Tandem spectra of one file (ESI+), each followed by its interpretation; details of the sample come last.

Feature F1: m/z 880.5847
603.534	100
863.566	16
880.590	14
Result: Likely formula C45H83O13P ([M+NH4]+, ion C45H87NO13P+). Likely class: Glycerophospholipids. RT = 5.7 min.
Peaks:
  603.534 C39H71O4+
  863.566 C45H84O13P+ loss of NH3
  880.590 precursor

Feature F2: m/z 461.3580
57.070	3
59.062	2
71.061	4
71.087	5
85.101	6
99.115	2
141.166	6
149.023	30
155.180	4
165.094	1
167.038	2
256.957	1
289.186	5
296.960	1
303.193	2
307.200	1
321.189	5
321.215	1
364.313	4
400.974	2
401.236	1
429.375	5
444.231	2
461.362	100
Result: Fragments with one fitting formula: 155.180 C11H23+, 85.101 C6H13+, 71.061 C3H7N2+, 57.070 C4H9+. RT = 5.7 min

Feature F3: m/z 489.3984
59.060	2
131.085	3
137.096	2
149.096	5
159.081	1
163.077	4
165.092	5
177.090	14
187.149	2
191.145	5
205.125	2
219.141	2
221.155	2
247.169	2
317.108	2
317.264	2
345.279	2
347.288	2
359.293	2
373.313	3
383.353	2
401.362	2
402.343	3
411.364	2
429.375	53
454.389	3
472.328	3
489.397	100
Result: Precursor loses C2H4O2 to 429.375. Fragments with one fitting formula: 131.085 C10H11+. Tentative formulas, best first: C28H57O4S+ 0.12. RT = 5.7 min

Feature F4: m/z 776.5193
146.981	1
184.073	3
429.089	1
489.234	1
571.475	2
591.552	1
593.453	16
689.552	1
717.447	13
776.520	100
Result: Tentatively the lipid PC 34:4 (C42H76NO8P, [M+Na]+). RT = 5.8 min.
Peaks:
  146.981 C2H5NaO4P+
  717.447 C39H67NaO8P+ loss of C3H9N
  776.520 precursor

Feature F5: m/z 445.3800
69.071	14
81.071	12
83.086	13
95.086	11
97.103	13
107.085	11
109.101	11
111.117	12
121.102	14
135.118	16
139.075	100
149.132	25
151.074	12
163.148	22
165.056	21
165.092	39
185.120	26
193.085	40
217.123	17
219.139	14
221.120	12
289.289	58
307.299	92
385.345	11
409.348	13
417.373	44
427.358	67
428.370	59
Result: Fragments with one fitting formula: 163.148 C12H19+, 149.132 C11H17+, 135.118 C10H15+, 121.102 C9H13+, 111.117 C8H15+, 109.101 C8H13+, 107.085 C8H11+, 95.086 C7H11+, 83.086 C6H11+. RT = 5.9 min

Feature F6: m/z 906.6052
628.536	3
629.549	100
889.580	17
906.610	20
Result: Likely formula C47H85O13P ([M+NH4]+, ion C47H89NO13P+). RT = 6.0 min.
Peaks:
  629.549 C41H73O4+
  889.580 C47H86O13P+ loss of NH3
  906.610 precursor

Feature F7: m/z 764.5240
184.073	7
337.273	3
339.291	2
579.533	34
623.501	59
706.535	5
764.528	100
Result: Tentative composition C43H75NO8P+. A better scan would help confirm this. RT = 6.1 min

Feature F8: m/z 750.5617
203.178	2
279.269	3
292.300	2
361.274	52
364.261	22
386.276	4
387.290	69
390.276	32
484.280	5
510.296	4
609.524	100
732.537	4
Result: Tentative composition C40H81NO9P+. Likely class: Glycerophospholipids. RT = 6.7 min.
Peaks:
  361.274 C23H37O3+
  387.290 C25H39O3+
  390.276 C20H41NO4P+

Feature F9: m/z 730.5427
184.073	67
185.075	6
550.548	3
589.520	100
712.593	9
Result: Tentative composition C40H77NO8P+. RT = 6.8 min.
Peaks:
  184.073 C5H15NO4P+
  589.520 C38H69O4+

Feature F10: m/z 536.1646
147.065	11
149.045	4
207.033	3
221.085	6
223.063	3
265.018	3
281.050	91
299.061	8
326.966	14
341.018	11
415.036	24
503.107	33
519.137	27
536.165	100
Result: Reads as siloxane background ion. RT = 6.9 min

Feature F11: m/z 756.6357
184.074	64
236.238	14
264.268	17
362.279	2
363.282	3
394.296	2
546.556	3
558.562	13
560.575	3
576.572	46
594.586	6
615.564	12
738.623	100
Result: Precursor loses H2O to 738.623, C6H12O6 to 576.572. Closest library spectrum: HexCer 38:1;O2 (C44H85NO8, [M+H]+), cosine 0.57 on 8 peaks; too weak to name it. RT = 7.3 min

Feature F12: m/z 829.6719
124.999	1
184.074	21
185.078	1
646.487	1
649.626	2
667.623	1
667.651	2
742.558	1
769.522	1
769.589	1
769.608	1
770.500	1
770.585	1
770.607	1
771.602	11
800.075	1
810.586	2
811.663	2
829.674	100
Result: Likely formula C47H93N2O7P ([M+H]+, ion C47H94N2O7P+). RT = 7.8 min.
Peaks:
  184.074 C5H15NO4P+
  769.608 C45H86O7P+ loss of C2H8N2
  771.602 C43H84N2O7P+ loss of C4H10
  811.663 C47H92N2O6P+ loss of H2O
  829.674 precursor

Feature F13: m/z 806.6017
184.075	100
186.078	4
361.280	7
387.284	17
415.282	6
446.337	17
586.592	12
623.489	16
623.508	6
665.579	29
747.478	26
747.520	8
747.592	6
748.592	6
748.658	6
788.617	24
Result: Tentative composition C47H85NO7P+. A better scan would help confirm this. RT = 8.0 min.
Peaks:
  184.075 C12H10NO+
  446.337 C24H49NO4P+
  586.592 C40H76NO+

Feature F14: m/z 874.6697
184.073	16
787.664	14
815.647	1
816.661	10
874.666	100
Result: Tentative composition C52H93NO7P+. RT = 8.0 min.
Peaks:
  184.073 C5H15NO4P+
  816.661 C50H91NO5P+ loss of C2H2O2
  874.666 precursor

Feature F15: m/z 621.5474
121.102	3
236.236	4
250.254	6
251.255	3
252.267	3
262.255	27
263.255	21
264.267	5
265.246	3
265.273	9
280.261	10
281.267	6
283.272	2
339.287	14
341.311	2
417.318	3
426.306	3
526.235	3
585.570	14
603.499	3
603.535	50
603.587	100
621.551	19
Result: Tentative composition C39H73O5+. Much of the strong signal is not assigned to this ion. RT = 8.1 min

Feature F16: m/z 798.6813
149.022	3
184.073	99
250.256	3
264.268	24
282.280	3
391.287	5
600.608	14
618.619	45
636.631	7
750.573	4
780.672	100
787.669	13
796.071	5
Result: Precursor loses H2O to 780.672, C6H12O6 to 618.619. RT = 8.2 min

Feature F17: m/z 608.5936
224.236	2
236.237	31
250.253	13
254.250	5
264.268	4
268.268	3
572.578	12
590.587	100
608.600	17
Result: Tentatively the lipid Cer 39:1;O2 (C39H77NO3, [M+H]+). RT = 8.3 min.
Peaks:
  236.237 C16H30N+
  250.253 C17H32N+
  572.578 C39H74NO+ loss of 2 H2O
  590.587 C39H76NO2+ loss of H2O
  608.600 precursor

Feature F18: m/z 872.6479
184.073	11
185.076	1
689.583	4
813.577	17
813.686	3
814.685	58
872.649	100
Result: The ion is C50H92NNaO7P+. RT = 8.3 min

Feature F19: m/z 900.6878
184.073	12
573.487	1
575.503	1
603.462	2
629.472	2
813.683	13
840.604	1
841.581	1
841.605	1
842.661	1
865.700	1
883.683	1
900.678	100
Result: Tentative composition C54H95NO7P+. A better scan would help confirm this. RT = 8.3 min

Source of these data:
Method: positive mode
Run type: pooled QC
Title: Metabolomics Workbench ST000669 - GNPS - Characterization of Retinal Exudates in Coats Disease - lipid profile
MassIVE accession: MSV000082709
